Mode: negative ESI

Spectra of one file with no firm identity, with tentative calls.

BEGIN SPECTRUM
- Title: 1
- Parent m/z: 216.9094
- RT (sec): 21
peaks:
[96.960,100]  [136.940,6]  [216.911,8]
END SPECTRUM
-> Reads as inorganic or metal-containing ion. This scan alone may not settle the call. Estimated probability 0.78.

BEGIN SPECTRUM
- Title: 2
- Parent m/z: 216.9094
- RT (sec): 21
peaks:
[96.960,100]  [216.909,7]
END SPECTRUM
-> Reads as inorganic or metal-containing ion. This scan alone may not settle the call. Estimated probability 0.78.

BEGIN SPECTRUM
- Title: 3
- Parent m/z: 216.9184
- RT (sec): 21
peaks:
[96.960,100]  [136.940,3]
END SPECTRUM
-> Reads as inorganic or metal-containing ion. This scan alone may not settle the call. Estimated probability 0.78.

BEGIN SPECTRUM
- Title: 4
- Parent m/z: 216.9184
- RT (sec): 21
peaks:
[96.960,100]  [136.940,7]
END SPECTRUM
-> Reads as inorganic or metal-containing ion. This scan alone may not settle the call. Estimated probability 0.78.

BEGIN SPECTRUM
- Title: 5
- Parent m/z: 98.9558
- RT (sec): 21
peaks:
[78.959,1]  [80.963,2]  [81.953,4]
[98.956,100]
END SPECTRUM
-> Reads as inorganic or metal-containing ion. Estimated probability 0.80.

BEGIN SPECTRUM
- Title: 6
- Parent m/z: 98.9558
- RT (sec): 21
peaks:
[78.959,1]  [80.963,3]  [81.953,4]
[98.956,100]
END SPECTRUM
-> Reads as inorganic or metal-containing ion. This scan alone may not settle the call. Estimated probability 0.78.

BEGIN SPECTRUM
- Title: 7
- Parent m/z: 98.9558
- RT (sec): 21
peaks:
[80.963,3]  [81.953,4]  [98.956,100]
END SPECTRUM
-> Reads as inorganic or metal-containing ion. Estimated probability 0.80.

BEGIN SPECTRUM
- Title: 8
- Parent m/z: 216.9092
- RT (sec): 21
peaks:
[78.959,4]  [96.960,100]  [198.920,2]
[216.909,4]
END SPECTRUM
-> Reads as inorganic or metal-containing ion. This scan alone may not settle the call. Estimated probability 0.78.

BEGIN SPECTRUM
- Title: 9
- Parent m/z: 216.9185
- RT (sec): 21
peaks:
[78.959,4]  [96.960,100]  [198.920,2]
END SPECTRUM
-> Reads as inorganic or metal-containing ion. Estimated probability 0.80.

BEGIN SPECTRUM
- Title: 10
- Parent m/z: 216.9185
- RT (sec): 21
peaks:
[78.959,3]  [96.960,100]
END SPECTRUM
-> Reads as inorganic or metal-containing ion. Estimated probability 0.80.

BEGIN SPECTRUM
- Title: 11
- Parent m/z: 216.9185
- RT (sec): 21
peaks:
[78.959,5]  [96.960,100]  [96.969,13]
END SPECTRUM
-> Reads as inorganic or metal-containing ion. Estimated probability 0.80.

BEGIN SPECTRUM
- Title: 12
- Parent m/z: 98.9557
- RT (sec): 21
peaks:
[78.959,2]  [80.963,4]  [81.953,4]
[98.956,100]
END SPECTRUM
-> Reads as inorganic or metal-containing ion. This scan alone may not settle the call. Estimated probability 0.78.

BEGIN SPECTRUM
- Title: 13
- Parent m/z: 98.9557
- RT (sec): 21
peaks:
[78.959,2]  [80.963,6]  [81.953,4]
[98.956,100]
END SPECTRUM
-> Reads as inorganic or metal-containing ion. This scan alone may not settle the call. Estimated probability 0.78.

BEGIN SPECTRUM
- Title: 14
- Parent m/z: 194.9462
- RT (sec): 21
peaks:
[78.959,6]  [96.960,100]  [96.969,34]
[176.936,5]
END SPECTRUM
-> Reads as inorganic or metal-containing ion. Estimated probability 0.80.

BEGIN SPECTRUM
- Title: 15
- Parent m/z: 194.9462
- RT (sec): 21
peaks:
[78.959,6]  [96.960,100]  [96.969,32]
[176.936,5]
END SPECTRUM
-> Reads as inorganic or metal-containing ion. Estimated probability 0.80.

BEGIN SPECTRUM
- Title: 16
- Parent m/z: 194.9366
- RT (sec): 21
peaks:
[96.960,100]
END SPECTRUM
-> Reads as inorganic or metal-containing ion. This scan alone may not settle the call. Estimated probability 0.78.

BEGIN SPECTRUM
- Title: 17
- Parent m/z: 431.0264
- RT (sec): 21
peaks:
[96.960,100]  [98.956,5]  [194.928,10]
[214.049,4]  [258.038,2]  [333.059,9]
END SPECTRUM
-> Reads as inorganic or metal-containing ion. Estimated probability 0.65.

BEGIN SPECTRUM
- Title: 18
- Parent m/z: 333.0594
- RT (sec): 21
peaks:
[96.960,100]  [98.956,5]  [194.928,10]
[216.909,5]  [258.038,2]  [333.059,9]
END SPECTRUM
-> Reads as inorganic or metal-containing ion. Estimated probability 0.65.

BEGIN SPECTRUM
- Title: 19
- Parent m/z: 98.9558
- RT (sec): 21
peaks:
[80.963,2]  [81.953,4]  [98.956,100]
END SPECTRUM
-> Reads as inorganic or metal-containing ion. Estimated probability 0.80.

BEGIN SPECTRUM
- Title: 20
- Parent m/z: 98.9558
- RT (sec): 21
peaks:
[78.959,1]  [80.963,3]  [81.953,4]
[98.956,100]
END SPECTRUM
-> Reads as inorganic or metal-containing ion. This scan alone may not settle the call. Estimated probability 0.78.

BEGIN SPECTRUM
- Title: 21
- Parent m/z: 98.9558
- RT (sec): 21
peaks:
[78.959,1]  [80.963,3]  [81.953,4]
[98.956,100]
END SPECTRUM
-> Reads as inorganic or metal-containing ion. This scan alone may not settle the call. Estimated probability 0.78.

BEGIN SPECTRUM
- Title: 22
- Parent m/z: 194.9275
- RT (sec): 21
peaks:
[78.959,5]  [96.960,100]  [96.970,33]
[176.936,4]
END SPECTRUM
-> Reads as inorganic or metal-containing ion. Estimated probability 0.80.

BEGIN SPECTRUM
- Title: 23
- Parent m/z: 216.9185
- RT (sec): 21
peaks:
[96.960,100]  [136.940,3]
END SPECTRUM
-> Reads as inorganic or metal-containing ion. This scan alone may not settle the call. Estimated probability 0.78.

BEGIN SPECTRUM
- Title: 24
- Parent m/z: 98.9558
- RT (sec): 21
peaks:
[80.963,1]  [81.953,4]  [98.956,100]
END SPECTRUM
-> Reads as inorganic or metal-containing ion. Estimated probability 0.80.

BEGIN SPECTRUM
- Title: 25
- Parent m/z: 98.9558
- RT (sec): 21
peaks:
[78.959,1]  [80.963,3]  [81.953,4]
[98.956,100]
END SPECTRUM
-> Reads as inorganic or metal-containing ion. This scan alone may not settle the call. Estimated probability 0.78.

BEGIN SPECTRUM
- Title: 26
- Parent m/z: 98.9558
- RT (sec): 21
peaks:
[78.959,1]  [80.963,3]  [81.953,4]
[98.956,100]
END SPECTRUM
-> Reads as inorganic or metal-containing ion. Estimated probability 0.80.

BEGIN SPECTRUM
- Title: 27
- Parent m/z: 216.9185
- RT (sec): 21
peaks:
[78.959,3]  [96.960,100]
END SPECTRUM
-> Reads as inorganic or metal-containing ion. Estimated probability 0.80.

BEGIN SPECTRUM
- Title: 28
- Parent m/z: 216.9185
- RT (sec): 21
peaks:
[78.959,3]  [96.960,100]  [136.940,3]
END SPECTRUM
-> Reads as inorganic or metal-containing ion. Estimated probability 0.80.

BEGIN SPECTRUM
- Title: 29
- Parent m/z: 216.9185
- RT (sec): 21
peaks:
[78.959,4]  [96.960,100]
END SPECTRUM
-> Reads as inorganic or metal-containing ion. Estimated probability 0.80.

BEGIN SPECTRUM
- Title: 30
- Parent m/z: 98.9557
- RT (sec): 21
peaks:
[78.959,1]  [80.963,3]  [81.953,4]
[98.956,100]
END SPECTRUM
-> Reads as inorganic or metal-containing ion. This scan alone may not settle the call. Estimated probability 0.78.
